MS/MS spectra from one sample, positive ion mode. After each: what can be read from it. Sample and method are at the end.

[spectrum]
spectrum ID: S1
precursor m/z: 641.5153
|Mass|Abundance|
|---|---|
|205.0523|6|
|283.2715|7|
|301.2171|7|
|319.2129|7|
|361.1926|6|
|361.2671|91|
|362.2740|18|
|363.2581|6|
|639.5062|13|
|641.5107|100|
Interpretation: Best ion formula, uncertain: C41H69O5+. A better scan would help confirm this. Much of the strong signal is not assigned to this ion. RT 572 s.

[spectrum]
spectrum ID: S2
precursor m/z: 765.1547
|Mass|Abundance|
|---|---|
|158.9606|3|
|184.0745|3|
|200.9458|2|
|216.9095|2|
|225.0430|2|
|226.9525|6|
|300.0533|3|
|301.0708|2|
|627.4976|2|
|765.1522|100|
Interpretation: Likely siloxane background ion. A better scan would help confirm this. RT 574 s.

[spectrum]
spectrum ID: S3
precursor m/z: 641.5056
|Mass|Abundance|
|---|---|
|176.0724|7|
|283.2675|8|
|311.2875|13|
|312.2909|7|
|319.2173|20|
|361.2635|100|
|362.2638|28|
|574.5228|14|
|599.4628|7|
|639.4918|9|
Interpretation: Best ion formula, uncertain: C41H69O5+. A better scan would help confirm this. Much of the strong signal is not assigned to this ion. RT 575 s.

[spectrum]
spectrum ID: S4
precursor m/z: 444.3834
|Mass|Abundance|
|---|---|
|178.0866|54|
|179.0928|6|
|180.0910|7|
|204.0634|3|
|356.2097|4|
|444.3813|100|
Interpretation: Best ion formula, uncertain: C29H50NO2+. A better scan would help confirm this. RT 580 s.
Chance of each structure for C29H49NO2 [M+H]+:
  Cc1c(C)c2c(c(C)c1N=O)CCC(C)(CCCC(C)CCCC(C)CCCC(C)C)O2: 0.30
  none of these: 0.70
Fragment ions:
  178.0866 = C10H12NO2+
  444.3813 = precursor

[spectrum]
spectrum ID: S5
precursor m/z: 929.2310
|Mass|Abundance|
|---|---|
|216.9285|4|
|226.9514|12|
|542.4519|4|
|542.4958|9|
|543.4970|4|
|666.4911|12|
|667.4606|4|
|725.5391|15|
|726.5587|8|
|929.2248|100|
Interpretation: Likely siloxane background ion. A better scan would help confirm this. RT 584 s.

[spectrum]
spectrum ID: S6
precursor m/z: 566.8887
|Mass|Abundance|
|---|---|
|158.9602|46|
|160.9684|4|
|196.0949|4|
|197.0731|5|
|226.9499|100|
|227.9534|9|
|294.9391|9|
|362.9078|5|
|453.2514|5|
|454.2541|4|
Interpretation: Likely inorganic or metal-containing ion. RT 590 s.

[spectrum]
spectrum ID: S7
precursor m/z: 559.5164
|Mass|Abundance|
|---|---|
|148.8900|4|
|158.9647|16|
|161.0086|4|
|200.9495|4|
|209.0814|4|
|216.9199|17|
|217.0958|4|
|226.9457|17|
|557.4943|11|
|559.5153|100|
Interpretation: Likely inorganic or metal-containing ion. A better scan would help confirm this. RT 591 s.

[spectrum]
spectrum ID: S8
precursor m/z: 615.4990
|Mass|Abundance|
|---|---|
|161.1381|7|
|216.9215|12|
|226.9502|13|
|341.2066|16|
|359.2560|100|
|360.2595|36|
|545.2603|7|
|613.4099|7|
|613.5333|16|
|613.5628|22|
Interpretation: Best ion formula, uncertain: C37H68NaO5+. RT 604 s.
Fragment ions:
  359.2560 = C21H36NaO3+

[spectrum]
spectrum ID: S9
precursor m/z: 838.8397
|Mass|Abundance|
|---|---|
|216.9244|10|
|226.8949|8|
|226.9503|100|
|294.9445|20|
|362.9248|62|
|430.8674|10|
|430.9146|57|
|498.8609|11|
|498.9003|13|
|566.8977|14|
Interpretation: Reads as salt cluster ion (C12H8O20F6Na11+). RT 612 s.

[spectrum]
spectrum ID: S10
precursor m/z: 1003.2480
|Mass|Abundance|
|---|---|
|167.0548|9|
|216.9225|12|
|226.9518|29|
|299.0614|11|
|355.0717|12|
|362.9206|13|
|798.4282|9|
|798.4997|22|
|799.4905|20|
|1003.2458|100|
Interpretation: Likely siloxane background ion. A better scan would help confirm this. RT 614 s.

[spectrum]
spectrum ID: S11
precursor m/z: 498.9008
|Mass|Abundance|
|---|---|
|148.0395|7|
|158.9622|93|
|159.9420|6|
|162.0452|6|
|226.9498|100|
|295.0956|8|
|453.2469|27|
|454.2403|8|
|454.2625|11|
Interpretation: Likely inorganic or metal-containing ion. RT 616 s.

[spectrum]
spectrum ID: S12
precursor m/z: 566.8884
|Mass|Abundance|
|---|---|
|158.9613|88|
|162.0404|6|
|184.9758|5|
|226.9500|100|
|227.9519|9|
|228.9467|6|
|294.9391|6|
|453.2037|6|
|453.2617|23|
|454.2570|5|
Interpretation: Likely inorganic or metal-containing ion. RT 619 s.

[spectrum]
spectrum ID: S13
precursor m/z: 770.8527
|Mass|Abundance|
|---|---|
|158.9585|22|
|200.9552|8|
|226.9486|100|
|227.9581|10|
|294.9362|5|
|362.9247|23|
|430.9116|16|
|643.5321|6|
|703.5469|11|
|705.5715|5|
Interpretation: Reads as salt cluster ion (C11H7O18F6Na10+). A better scan would help confirm this. RT 626 s.

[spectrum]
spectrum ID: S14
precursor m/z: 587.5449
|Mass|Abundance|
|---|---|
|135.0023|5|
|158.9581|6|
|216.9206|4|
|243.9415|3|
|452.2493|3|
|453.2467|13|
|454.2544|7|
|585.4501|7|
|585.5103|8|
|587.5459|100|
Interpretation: Likely inorganic or metal-containing ion. A better scan would help confirm this. RT 636 s.

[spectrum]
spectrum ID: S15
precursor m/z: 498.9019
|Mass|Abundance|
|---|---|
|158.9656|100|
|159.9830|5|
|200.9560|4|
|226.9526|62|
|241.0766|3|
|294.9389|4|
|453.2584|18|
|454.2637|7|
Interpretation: Likely inorganic or metal-containing ion. RT 647 s.

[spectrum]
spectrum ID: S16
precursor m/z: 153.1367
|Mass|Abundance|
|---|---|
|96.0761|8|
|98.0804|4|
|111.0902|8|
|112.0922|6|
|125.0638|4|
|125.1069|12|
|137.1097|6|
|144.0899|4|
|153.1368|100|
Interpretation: Best ion formula, uncertain: C9H17N2+. A better scan would help confirm this. RT 647 s.

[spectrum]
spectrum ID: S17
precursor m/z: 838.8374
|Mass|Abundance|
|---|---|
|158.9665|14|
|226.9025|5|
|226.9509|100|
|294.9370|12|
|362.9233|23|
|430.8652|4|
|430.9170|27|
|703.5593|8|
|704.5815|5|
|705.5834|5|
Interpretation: Reads as salt cluster ion (C12H8O20F6Na11+). RT 655 s.

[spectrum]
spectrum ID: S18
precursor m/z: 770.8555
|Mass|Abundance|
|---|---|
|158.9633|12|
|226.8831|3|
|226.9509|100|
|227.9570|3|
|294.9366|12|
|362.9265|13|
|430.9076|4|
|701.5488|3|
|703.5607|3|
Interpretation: Reads as salt cluster ion (C11H7O18F6Na10+). RT 658 s.

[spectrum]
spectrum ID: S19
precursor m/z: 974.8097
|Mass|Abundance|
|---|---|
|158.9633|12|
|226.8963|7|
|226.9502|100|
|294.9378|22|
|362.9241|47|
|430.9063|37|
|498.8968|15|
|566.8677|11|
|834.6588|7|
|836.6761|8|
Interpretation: Reads as salt cluster ion (C14H14O28Na15+). RT 670 s.

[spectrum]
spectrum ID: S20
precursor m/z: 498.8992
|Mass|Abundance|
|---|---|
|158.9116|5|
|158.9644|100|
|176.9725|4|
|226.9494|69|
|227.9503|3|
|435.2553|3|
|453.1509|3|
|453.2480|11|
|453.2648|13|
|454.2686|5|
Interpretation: Likely inorganic or metal-containing ion. RT 679 s.

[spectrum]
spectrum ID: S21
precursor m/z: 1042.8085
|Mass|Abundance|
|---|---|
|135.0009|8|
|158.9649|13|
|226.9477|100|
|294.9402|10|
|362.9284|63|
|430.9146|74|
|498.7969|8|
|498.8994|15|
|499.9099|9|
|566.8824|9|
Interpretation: Reads as salt cluster ion (C15H11O26F6Na14+). RT 682 s.

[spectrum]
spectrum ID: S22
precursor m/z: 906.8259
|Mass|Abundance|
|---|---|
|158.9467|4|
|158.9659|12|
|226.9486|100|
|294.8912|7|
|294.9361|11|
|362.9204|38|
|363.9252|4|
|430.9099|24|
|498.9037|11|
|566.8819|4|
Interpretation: Reads as salt cluster ion (C13H13O26Na14+). RT 688 s.

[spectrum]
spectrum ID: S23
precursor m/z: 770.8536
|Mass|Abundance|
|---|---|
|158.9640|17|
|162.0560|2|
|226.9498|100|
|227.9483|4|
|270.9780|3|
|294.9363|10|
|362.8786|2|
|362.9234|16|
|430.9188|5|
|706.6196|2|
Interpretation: Reads as salt cluster ion (C11H7O18F6Na10+). RT 689 s.

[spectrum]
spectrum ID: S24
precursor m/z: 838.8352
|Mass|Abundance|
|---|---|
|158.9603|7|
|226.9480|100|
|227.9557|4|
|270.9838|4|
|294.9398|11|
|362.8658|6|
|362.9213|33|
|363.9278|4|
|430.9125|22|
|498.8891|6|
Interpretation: Reads as salt cluster ion (C12H8O20F6Na11+). RT 689 s.

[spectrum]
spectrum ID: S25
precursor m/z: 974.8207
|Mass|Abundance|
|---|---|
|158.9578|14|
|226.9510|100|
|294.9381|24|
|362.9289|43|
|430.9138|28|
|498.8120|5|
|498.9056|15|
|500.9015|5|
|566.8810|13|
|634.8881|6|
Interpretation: Best ion formula, uncertain: C63H108NO6+. A better scan would help confirm this. Much of the strong signal is not assigned to this ion. RT 706 s.

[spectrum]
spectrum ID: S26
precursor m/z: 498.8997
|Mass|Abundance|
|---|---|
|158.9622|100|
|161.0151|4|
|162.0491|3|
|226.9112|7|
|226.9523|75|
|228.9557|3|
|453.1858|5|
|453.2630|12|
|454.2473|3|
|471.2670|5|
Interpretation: Likely inorganic or metal-containing ion. RT 709 s.

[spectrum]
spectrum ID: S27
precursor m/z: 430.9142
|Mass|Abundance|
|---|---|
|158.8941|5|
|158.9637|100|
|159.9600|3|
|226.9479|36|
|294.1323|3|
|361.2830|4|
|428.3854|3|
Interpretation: Likely inorganic or metal-containing ion. RT 714 s.

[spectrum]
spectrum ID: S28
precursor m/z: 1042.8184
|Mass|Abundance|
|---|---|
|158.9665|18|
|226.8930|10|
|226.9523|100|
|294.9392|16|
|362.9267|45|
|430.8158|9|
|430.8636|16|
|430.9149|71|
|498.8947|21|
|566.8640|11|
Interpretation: Reads as salt cluster ion (C15H11O26F6Na14+). RT 717 s.

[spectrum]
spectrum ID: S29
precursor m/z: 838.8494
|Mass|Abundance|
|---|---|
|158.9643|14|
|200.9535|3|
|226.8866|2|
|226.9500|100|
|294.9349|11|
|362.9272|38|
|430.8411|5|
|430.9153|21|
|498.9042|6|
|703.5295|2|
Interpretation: Reads as salt cluster ion (C12H8O20F6Na11+). RT 719 s.

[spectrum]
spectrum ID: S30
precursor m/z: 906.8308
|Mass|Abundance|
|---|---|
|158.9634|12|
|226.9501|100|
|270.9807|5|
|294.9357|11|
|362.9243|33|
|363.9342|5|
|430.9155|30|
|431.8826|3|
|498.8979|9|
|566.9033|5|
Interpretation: Reads as salt cluster ion (C13H9O22F6Na12+). A better scan would help confirm this. RT 719 s.

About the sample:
Source given for the study: animalia
Instrument: maXis
Preparation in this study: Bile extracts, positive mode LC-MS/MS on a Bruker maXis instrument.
Material: bile
Method: positive mode LC-MS/MS, maXis
Dataset: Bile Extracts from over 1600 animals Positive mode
